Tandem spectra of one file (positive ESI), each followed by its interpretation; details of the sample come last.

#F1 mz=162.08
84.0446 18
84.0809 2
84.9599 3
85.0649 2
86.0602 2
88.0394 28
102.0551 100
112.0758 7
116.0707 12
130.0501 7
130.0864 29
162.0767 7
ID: No confident formula. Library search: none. RT 0.8 min.

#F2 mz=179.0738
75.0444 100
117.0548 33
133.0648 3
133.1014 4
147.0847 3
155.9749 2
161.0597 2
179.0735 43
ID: Fragments with one fitting formula: 117.0548 C5H9O3+, 75.0444 C3H7O2+. No confident formula. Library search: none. RT 0.9 min.

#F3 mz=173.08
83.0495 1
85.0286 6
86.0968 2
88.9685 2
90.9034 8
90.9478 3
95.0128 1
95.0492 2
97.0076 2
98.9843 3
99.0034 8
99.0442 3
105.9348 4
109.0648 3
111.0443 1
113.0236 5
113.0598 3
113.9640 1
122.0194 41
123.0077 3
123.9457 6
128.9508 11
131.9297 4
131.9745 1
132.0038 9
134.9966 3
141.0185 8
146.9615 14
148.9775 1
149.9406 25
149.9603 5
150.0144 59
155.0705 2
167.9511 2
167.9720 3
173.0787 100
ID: Fragments with one fitting formula: 113.0236 C5H5O3+, 109.0648 C7H9O+, 99.0442 C5H7O2+, 85.0286 C4H5O2+. No confident formula. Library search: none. RT 1.0 min.

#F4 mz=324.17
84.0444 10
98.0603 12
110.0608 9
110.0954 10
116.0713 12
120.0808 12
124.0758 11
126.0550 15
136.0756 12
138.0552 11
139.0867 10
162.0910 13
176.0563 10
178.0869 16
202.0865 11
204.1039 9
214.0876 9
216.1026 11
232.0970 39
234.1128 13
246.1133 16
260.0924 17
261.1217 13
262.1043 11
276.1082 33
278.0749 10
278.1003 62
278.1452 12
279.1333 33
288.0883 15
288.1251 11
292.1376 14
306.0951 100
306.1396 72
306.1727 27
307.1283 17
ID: Fragments with one fitting formula: 139.0867 C7H11N2O+, 138.0552 C7H8NO2+, 136.0756 C8H10NO+, 126.0550 C6H8NO2+, 124.0758 C7H10NO+, 120.0808 C8H10N+, 116.0713 C5H10NO2+, 110.0608 C6H8NO+, 98.0603 C5H8NO+, 84.0444 C4H6NO+. No confident formula. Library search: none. RT 2.3 min.

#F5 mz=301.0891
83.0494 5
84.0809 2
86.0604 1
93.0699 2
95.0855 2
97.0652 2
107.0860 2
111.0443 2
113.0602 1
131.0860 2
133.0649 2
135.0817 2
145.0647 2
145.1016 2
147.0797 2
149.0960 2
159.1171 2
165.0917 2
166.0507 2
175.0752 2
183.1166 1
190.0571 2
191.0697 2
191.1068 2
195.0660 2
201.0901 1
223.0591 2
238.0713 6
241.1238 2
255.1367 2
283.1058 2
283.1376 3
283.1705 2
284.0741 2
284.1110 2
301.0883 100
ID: Fragments with one fitting formula: 159.1171 C12H15+, 149.0960 C10H13O+, 145.1016 C11H13+, 131.0860 C10H11+, 113.0602 C6H9O2+, 111.0443 C6H7O2+, 107.0860 C8H11+, 97.0652 C6H9O+, 95.0855 C7H11+, 93.0699 C7H9+, 86.0604 C4H8NO+, 84.0809 C5H10N+, 83.0494 C5H7O+. No confident formula. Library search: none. RT 2.3 min.

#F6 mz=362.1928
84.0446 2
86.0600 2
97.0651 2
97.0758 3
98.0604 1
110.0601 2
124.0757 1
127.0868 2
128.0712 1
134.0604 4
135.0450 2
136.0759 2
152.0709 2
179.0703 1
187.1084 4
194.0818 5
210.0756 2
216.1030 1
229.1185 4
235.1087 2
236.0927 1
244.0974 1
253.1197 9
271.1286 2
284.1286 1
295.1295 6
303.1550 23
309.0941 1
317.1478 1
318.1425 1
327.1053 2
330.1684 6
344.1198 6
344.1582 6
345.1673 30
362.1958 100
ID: Fragments with one fitting formula: 152.0709 C8H10NO2+, 136.0759 C8H10NO+, 127.0868 C6H11N2O+, 110.0601 C6H8NO+, 97.0758 C5H9N2+, 97.0651 C6H9O+, 86.0600 C4H8NO+, 84.0446 C4H6NO+. No confident formula. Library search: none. RT 2.5 min.

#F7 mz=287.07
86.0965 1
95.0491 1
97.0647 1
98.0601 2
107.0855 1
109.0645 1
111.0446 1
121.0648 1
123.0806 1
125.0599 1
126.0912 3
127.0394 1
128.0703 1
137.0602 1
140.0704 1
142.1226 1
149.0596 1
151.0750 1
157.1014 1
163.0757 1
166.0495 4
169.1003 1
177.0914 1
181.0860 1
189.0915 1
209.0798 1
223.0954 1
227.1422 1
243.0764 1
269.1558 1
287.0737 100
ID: Fragments with one fitting formula: 137.0602 C8H9O2+, 127.0394 C6H7O3+, 126.0912 C7H12NO+, 125.0599 C7H9O2+, 123.0806 C8H11O+, 121.0648 C8H9O+, 111.0446 C6H7O2+, 107.0855 C8H11+, 98.0601 C5H8NO+, 97.0647 C6H9O+, 95.0491 C6H7O+, 86.0965 C5H12N+. No confident formula. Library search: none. RT 2.6 min.

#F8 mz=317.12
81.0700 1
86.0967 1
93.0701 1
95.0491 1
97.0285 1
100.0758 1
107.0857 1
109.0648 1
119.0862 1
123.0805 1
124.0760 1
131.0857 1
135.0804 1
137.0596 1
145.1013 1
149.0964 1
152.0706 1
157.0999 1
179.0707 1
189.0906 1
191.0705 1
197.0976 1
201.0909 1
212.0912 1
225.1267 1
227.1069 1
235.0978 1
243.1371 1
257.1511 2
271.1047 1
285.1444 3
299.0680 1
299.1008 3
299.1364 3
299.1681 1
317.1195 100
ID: Fragments with one fitting formula: 152.0706 C8H10NO2+, 149.0964 C10H13O+, 145.1013 C11H13+, 135.0804 C9H11O+, 131.0857 C10H11+, 123.0805 C8H11O+, 119.0862 C9H11+, 109.0648 C7H9O+, 107.0857 C8H11+, 100.0758 C5H10NO+, 97.0285 C5H5O2+, 95.0491 C6H7O+, 93.0701 C7H9+, 86.0967 C5H12N+, 81.0700 C6H9+. No confident formula. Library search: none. RT 3.1 min.

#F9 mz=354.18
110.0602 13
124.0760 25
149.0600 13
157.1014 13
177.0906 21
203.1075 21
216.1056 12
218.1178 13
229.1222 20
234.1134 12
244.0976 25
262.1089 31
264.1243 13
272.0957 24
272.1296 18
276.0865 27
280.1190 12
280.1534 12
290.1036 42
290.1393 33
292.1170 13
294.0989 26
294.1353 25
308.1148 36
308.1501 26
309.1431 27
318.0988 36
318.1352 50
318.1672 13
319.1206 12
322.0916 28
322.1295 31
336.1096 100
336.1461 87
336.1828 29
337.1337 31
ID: Fragments with one fitting formula: 157.1014 C12H13+, 124.0760 C7H10NO+, 110.0602 C6H8NO+. No confident formula. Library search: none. RT 3.4 min.

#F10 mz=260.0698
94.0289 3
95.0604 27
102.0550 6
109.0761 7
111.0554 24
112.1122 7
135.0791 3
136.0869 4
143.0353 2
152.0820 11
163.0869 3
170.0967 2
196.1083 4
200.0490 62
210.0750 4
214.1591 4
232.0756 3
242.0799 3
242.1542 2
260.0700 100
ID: Fragments with one fitting formula: 152.0820 C7H10N3O+, 136.0869 C7H10N3+, 112.1122 C7H14N+, 111.0554 C5H7N2O+, 109.0761 C6H9N2+, 102.0550 C4H8NO2+, 95.0604 C5H7N2+. No confident formula. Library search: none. RT 3.4 min.

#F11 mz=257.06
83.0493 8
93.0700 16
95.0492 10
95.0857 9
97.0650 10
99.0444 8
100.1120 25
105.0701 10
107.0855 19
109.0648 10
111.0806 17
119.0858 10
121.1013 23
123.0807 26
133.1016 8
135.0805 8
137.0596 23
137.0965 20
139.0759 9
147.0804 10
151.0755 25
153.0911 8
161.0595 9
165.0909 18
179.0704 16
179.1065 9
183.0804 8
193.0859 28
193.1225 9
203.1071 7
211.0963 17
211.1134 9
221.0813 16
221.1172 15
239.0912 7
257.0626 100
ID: Fragments with one fitting formula: 139.0759 C8H11O2+, 137.0965 C9H13O+, 135.0805 C9H11O+, 123.0807 C8H11O+, 121.1013 C9H13+, 119.0858 C9H11+, 111.0806 C7H11O+, 109.0648 C7H9O+, 107.0855 C8H11+, 105.0701 C8H9+, 99.0444 C5H7O2+, 97.0650 C6H9O+, 95.0857 C7H11+, 95.0492 C6H7O+, 93.0700 C7H9+, 83.0493 C5H7O+. No confident formula. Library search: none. RT 3.7 min.

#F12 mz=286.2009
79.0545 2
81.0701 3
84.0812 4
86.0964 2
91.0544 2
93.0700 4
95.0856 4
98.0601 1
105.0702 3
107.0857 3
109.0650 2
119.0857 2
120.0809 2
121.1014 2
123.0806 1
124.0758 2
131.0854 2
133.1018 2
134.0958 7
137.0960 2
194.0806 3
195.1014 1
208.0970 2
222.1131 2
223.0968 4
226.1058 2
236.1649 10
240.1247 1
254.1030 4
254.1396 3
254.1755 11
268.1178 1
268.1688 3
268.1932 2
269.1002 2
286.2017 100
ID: Fragments with one fitting formula: 137.0960 C9H13O+, 124.0758 C7H10NO+, 123.0806 C8H11O+, 121.1014 C9H13+, 109.0650 C7H9O+, 107.0857 C8H11+, 98.0601 C5H8NO+, 95.0856 C7H11+, 93.0700 C7H9+, 86.0964 C5H12N+, 84.0812 C5H10N+, 81.0701 C6H9+, 79.0545 C6H7+. No confident formula. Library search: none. RT 3.9 min.

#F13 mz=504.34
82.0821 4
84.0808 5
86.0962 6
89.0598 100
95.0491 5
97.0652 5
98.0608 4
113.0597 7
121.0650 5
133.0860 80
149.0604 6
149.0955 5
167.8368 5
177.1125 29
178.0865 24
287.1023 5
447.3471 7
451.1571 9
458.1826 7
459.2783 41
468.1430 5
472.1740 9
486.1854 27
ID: Fragments with one fitting formula: 133.0860 C6H13O3+, 121.0650 C8H9O+, 113.0597 C6H9O2+, 89.0598 C4H9O2+, 86.0962 C5H12N+, 84.0808 C5H10N+. No confident formula. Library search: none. RT 4.0 min.

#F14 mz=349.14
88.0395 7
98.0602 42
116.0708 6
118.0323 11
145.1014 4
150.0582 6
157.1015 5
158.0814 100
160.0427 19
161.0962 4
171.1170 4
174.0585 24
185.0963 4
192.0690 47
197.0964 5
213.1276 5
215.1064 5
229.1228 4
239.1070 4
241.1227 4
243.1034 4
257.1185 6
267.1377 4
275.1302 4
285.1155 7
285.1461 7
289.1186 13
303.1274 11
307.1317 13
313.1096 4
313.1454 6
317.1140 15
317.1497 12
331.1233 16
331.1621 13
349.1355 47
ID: Fragments with one fitting formula: 158.0814 C7H12NO3+, 157.1015 C12H13+, 116.0708 C5H10NO2+, 98.0602 C5H8NO+, 88.0395 C3H6NO2+. No confident formula. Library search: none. RT 4.1 min.

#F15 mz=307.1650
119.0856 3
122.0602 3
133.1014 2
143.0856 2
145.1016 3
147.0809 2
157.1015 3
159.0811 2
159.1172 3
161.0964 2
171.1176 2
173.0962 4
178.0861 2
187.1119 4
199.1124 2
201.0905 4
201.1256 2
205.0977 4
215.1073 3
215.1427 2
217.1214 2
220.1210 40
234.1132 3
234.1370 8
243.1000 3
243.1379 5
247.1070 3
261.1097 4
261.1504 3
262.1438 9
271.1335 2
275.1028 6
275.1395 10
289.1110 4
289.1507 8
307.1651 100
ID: Fragments with one fitting formula: 171.1176 C13H15+, 159.1172 C12H15+, 157.1015 C12H13+, 145.1016 C11H13+, 143.0856 C11H11+, 133.1014 C10H13+, 122.0602 C7H8NO+, 119.0856 C9H11+. No confident formula. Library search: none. RT 4.8 min.

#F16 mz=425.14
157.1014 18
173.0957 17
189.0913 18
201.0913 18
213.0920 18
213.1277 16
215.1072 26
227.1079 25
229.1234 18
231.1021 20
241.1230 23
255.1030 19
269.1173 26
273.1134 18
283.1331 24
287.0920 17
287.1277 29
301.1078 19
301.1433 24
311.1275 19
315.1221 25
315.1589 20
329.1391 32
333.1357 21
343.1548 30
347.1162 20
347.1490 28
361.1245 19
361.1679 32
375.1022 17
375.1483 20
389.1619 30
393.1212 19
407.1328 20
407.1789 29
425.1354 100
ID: Reads as calcium adduct ion (CaC15H31NO8S+). Confidence 0.54. RT 5.6 min.

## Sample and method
Source given for the study: environmental samples
Mass spectrometer: Q Exactive
Run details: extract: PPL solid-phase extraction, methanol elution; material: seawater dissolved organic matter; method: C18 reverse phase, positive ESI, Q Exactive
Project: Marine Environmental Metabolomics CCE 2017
